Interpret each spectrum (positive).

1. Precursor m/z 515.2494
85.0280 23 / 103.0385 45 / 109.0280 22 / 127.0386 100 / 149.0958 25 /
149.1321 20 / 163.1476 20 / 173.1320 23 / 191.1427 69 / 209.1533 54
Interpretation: C25H39O11+; most likely C25H38O11 as [M+H]+. No structure assigned. (p = 0.80). tR 562 s.
Peak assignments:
  85.0280 C4H5O2+
  103.0385 C4H7O3+
  109.0280 C6H5O2+
  127.0386 C6H7O3+
  149.0958 C10H13O+
  149.1321 C11H17+
  163.1476 C12H19+
  173.1320 C13H17+
  191.1427 C13H19O+
  209.1533 C13H21O2+
Structure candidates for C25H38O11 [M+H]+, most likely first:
  CC1=CC(=O)CC(C)(C)C1C=CC(C)OC1OC(CO)C(O)C(OC(=O)CC(C)(O)CC(=O)O)C1O (in silico), p=8%
  CC1=CC(=O)CC(C)(C)C1C=CC(C)OC1OC(COC(=O)CC(C)(O)CC(=O)O)C(O)C(O)C1O (in silico), p=6%
  something else, p=86%

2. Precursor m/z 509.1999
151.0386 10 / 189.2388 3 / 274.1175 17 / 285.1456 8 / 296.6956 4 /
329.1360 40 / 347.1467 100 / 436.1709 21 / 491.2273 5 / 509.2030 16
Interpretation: C23H34NaO11+; most likely C23H34O11 as [M+Na]+. No structure assigned. tR 565 s.

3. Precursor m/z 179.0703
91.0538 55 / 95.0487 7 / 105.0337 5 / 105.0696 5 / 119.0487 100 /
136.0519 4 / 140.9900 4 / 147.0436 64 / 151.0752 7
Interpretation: [M+H]+ of C10H10O3; a weak lead is Methyl 4-hydroxycinnamate, COC(=O)C=Cc1ccc(O)cc1 or something close to it. (p = 0.65). tR 568 s.
Peak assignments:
  91.0538 C7H7+
  95.0487 C6H7O+
  105.0337 C7H5O+
  105.0696 C8H9+
  119.0487 C8H7O+
  147.0436 C9H7O2+
  151.0752 C9H11O2+
Structure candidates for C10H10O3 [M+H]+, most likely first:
  Methyl 4-hydroxycinnamate, COC(=O)C=Cc1ccc(O)cc1, p=36%
  something else, p=64%

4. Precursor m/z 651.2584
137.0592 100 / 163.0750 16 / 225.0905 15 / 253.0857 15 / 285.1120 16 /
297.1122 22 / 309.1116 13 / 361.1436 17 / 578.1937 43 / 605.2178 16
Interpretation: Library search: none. No confident formula. By mass alone: 137.0592 C8H9O2+. tR 569 s.

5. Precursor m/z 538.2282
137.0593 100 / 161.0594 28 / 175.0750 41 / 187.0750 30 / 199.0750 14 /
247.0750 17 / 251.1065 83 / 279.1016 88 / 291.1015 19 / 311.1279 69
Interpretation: [M+NH4]+ of C26H32O11; a weak lead is Dehydrodiconiferyl alcohol 4-O-beta-D-glucopyranoside, COc1cc(C2Oc3c(OC)cc(C=CCO)cc3C2CO)ccc1OC1OC(CO)C(O)C(O)C1O or something close to it. Likely class: 2-arylbenzofuran flavonoids. (p = 0.64). tR 569 s.
Peak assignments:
  137.0593 C8H9O2+
  161.0594 C10H9O2+
  175.0750 C11H11O2+
  187.0750 C12H11O2+
  199.0750 C13H11O2+
  247.0750 C17H11O2+
  251.1065 C17H15O2+
  279.1016 C18H15O3+
  291.1015 C19H15O3+
Structure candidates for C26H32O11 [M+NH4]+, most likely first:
  Dehydrodiconiferyl alcohol 4-O-beta-D-glucopyranoside, COc1cc(C2Oc3c(OC)cc(C=CCO)cc3C2CO)ccc1OC1OC(CO)C(O)C(O)C1O, p=64%
  COc1cc(C2Oc3c(OC)cc(C=CCOC4OC(CO)C(O)C(O)C4O)cc3C2CO)ccc1O, p=22%
  something else, p=14%

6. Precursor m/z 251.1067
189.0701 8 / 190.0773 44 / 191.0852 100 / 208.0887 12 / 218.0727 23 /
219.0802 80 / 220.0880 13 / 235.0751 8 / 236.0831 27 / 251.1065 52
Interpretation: C17H15O2+; most likely C17H14O2 as [M+H]+. No structure assigned. (p = 0.76). tR 569 s.
Peak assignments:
  189.0701 C15H9+
  190.0773 C15H10+•
  191.0852 C15H11+
  218.0727 C16H10O+•
  219.0802 C16H11O+
  220.0880 C16H12O+•
  235.0751 C16H11O2+
  236.0831 C16H12O2+•
  251.1065 C17H15O2+ (precursor)

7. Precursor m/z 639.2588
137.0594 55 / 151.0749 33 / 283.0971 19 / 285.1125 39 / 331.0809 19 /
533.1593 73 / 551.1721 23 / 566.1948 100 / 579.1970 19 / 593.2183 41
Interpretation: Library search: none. No confident formula. By mass alone: 151.0749 C9H11O2+, 137.0594 C8H9O2+. tR 570 s.

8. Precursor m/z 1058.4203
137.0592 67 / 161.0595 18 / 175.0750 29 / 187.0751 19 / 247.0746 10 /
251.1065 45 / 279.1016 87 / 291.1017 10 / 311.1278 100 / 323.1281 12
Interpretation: Tentative composition C52H68NO22+. (p = 0.69). tR 570 s.
Peak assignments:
  137.0592 C8H9O2+
  161.0595 C10H9O2+
  175.0750 C11H11O2+
  187.0751 C12H11O2+
  247.0746 C17H11O2+
  251.1065 C17H15O2+
  279.1016 C18H15O3+

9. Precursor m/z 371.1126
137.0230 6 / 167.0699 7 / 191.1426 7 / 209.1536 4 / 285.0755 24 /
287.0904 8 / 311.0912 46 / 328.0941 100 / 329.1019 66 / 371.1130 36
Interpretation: Composition C20H19O7+; not identified further. tR 570 s.

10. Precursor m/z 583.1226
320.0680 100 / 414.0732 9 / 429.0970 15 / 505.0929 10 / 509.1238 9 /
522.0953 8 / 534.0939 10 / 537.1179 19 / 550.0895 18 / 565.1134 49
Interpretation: Tentative composition C32H23O11+. tR 571 s.

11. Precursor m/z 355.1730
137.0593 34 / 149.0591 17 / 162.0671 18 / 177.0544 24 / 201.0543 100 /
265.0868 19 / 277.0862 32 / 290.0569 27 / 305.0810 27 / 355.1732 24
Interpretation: Reads as calcium adduct ion (CaC16H31N2O2S+). (p = 0.64). tR 572 s.

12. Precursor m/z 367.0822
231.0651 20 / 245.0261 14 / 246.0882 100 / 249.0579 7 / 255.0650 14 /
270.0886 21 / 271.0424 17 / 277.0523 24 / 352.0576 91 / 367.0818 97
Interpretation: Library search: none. Ranked ion formulas (unconfirmed): C15H20NaO7S+ 0.26. tR 574 s.

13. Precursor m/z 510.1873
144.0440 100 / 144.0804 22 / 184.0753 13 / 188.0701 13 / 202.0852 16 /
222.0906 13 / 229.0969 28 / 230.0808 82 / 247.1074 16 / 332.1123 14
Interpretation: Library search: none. No confident formula. By mass alone: 144.0804 C10H10N+. tR 575 s.

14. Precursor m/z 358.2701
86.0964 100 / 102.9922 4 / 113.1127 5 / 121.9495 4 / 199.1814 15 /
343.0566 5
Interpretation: Tentative composition C18H36N3O4+. (p = 0.89). tR 578 s.
Peak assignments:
  86.0964 C5H12N+
Structure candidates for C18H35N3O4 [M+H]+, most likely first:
  Leu-leu-leu, CC(C)CC(N)C(=O)NC(CC(C)C)C(=O)NC(CC(C)C)C(=O)O, p=27%
  Leu-Ile-Ile, CCC(C)C(NC(=O)C(NC(=O)C(N)CC(C)C)C(C)CC)C(=O)O, p=8%
  Ile-Ile-Ile, CCC(C)C(N)C(=O)NC(C(=O)NC(C(=O)O)C(C)CC)C(C)CC, p=8%
  Leu-Leu-Ile, CCC(C)C(NC(=O)C(CC(C)C)NC(=O)C(N)CC(C)C)C(=O)O, p=6%
  Ile-Ile-Leu, CCC(C)C(N)C(=O)NC(C(=O)NC(CC(C)C)C(=O)O)C(C)CC, p=6%
  something else, p=45%

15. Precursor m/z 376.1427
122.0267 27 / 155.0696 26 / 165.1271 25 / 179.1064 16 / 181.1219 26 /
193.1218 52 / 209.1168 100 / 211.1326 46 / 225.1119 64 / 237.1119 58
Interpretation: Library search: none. Ranked ion formulas (unconfirmed): C16H26NO7S+ 0.88. Under C16H26NO7S+: fragments: 237.1119 C13H17O4+, 225.1119 C12H17O4+, 211.1326 C12H19O3+, 209.1168 C12H17O3+, 193.1218 C12H17O2+, 181.1219 C11H17O2+, 179.1064 C11H15O2+, 165.1271 C11H17O+, 155.0696 C8H11O3+. tR 578 s.

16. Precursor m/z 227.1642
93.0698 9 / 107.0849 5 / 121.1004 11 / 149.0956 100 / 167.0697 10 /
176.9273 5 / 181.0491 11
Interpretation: C13H23O3+; most likely C13H22O3 as [M+H]+. No structure assigned. (p = 0.89). tR 581 s.
Peak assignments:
  93.0698 C7H9+
  107.0849 C8H11+
  121.1004 C9H13+
  149.0956 C10H13O+

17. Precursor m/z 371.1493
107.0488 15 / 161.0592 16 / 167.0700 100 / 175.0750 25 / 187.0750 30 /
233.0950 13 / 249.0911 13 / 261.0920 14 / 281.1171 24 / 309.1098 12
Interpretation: Tentative composition C21H23O6+. (p = 0.88). tR 591 s.
Peak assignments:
  107.0488 C7H7O+
  161.0592 C10H9O2+
  167.0700 C9H11O3+
  175.0750 C11H11O2+
  187.0750 C12H11O2+
  233.0950 C17H13O+
  249.0911 C17H13O2+
  281.1171 C18H17O3+
Structure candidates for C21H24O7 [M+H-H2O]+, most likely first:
  Simulanol, COc1cc(C2Oc3c(OC)cc(C=CCO)cc3C2CO)cc(OC)c1O, p=20%
  something else, p=80%

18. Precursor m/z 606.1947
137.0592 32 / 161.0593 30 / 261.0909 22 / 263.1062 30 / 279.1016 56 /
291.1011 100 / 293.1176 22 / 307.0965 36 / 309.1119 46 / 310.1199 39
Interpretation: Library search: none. No confident formula. By mass alone: 137.0592 C8H9O2+. tR 593 s.

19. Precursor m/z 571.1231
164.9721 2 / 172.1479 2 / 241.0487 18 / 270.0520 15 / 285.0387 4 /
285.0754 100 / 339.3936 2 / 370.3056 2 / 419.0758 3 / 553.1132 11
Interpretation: C31H23O11+; most likely C31H22O11 as [M+H]+. No structure assigned. (p = 0.71). tR 594 s.
Peak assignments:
  241.0487 C14H9O4+
  270.0520 C15H10O5+•
  285.0387 C15H9O6+
  285.0754 C16H13O5+

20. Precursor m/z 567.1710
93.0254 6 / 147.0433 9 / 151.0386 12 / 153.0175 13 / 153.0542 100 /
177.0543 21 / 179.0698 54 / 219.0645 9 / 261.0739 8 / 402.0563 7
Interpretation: Tentative composition C26H31O14+. (p = 0.81). tR 595 s.
Peak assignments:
  147.0433 C9H7O2+
  151.0386 C8H7O3+
  153.0175 C7H5O4+
  153.0542 C8H9O3+
  177.0543 C10H9O3+
  179.0698 C10H11O3+
  219.0645 C12H11O4+
  261.0739 C14H13O5+

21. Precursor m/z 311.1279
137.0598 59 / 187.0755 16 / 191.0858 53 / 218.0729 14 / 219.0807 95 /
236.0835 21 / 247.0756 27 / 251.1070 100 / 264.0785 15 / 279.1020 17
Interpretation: Composition C19H19O4+; not identified further. (p = 1.00). tR 595 s.
Peak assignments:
  137.0598 C8H9O2+
  187.0755 C12H11O2+
  191.0858 C15H11+
  219.0807 C16H11O+

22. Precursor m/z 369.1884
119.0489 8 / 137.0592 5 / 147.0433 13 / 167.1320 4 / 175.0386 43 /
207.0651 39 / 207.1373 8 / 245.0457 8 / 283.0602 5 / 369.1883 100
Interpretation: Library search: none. No confident formula. By mass alone: 137.0592 C8H9O2+. tR 595 s.

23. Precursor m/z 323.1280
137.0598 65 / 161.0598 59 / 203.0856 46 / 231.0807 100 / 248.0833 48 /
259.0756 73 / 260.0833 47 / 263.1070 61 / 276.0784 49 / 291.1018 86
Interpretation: Composition C20H19O4+; not identified further. tR 596 s.

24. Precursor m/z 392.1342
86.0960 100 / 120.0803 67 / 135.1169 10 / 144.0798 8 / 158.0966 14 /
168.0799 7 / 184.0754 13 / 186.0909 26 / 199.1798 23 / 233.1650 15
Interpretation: Tentative composition C19H22NO8+. Another ion of the same compound would help confirm this. (p = 0.72). tR 598 s.
Peak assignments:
  86.0960 C5H12N+
  120.0803 C8H10N+
  135.1169 C10H15+
  144.0798 C10H10N+
  158.0966 C11H12N+
  168.0799 C12H10N+
  184.0754 C12H10NO+
  186.0909 C12H12NO+

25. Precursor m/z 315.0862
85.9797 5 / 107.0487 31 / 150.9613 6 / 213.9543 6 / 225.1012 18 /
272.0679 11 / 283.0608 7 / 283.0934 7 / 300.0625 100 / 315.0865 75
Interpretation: C17H15O6+; most likely C17H14O6 as [M+H]+. No structure assigned. (p = 0.82). tR 600 s.
Peak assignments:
  107.0487 C7H7O+
  272.0679 C15H12O5+•
  300.0625 C16H12O6+•
  315.0865 C17H15O6+ (precursor)

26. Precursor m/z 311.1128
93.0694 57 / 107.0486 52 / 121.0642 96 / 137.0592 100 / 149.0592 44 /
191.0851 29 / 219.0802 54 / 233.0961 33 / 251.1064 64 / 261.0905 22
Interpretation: Tentative composition C15H19O7+. (p = 0.78). tR 601 s.
Peak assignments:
  93.0694 C7H9+
  107.0486 C7H7O+
  121.0642 C8H9O+
  137.0592 C8H9O2+
  149.0592 C9H9O2+

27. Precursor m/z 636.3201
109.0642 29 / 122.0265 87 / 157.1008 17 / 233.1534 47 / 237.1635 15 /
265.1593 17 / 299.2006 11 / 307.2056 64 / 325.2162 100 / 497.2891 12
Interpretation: Tentative composition C33H50NO9S+. (p = 0.78). tR 602 s.
Peak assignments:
  109.0642 C7H9O+
  122.0265 C3H8NO2S+
  157.1008 C12H13+
  233.1534 C15H21O2+
  237.1635 C18H21+
  307.2056 C22H27O+
  497.2891 C30H41O6+

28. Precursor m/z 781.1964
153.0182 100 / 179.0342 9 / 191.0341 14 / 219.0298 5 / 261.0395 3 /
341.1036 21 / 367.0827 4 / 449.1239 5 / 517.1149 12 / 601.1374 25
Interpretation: Tentative composition C38H37O18+. (p = 0.69). tR 602 s.
Peak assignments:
  153.0182 C7H5O4+
  179.0342 C9H7O4+
  191.0341 C10H7O4+
  601.1374 C25H29O17+

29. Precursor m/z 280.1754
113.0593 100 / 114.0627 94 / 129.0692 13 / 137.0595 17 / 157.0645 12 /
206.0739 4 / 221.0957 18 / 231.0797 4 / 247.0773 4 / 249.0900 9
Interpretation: Tentative composition C12H26NO6+. (p = 0.58). tR 604 s.
Peak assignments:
  113.0593 C6H9O2+
  129.0692 C10H9+
  137.0595 C8H9O2+

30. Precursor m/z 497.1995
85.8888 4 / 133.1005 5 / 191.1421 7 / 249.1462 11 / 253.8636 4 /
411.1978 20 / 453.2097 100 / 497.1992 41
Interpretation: C22H34NaO11+; most likely C22H34O11 as [M+Na]+. No structure assigned. tR 604 s.

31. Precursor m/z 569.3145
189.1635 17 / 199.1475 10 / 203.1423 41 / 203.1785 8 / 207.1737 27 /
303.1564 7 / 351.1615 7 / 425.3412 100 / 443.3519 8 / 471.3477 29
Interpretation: C30H49O8S+; most likely C30H48O8S as [M+H]+. No structure assigned. (p = 0.88). tR 605 s.
Peak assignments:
  189.1635 C14H21+
  199.1475 C15H19+
  203.1423 C14H19O+
  203.1785 C15H23+
  207.1737 C14H23O+
  351.1615 C19H27O4S+
  425.3412 C29H45O2+

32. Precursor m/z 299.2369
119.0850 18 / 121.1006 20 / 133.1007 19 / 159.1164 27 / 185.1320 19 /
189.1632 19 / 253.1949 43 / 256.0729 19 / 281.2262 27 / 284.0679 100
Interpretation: Composition C21H31O+; not identified further. (p = 1.00). tR 606 s.
Peak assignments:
  119.0850 C9H11+
  121.1006 C9H13+
  133.1007 C10H13+
  159.1164 C12H15+
  185.1320 C14H17+
  189.1632 C14H21+
  253.1949 C19H25+
  281.2262 C21H29+

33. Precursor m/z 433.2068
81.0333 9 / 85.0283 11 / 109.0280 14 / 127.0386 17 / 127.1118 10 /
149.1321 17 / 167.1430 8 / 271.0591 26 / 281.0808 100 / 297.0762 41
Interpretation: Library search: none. No confident formula. By mass alone: 149.1321 C11H17+, 127.1118 C8H15O+, 127.0386 C6H7O3+, 109.0280 C6H5O2+, 85.0283 C4H5O2+, 81.0333 C5H5O+. tR 608 s.

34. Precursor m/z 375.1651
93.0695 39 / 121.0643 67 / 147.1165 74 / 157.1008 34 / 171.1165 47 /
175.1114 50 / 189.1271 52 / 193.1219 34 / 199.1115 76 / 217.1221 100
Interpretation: [M+H]+ of C17H26O9; a weak lead is CC(CC=CCC(C)C(CC(=O)O)OC(=O)CC(=O)O)C(O)CC(=O)O or something close to it. (p = 0.67). tR 615 s.
Peak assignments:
  93.0695 C7H9+
  121.0643 C8H9O+
  147.1165 C11H15+
  157.1008 C12H13+
  171.1165 C13H15+
  175.1114 C12H15O+
  189.1271 C13H17O+
  193.1219 C12H17O2+
  199.1115 C14H15O+
  217.1221 C14H17O2+
Structure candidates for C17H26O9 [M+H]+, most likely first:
  CC(CC=CCC(C)C(CC(=O)O)OC(=O)CC(=O)O)C(O)CC(=O)O, p=67%
  CC(O)(O)C1CC(=O)C(CCCCCCC(=O)OCC(=O)O)C1C(=O)O, p=3%
  something else, p=30%

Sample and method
Organism: Sorghum bicolor
Instrument: Orbitrap Fusion
Sample metadata: material: root; strain: accession PI29; method: HSS T3 reversed-phase LC, positive ESI, Orbitrap Fusion
Project: Sorghum Root Metabolomics
MassIVE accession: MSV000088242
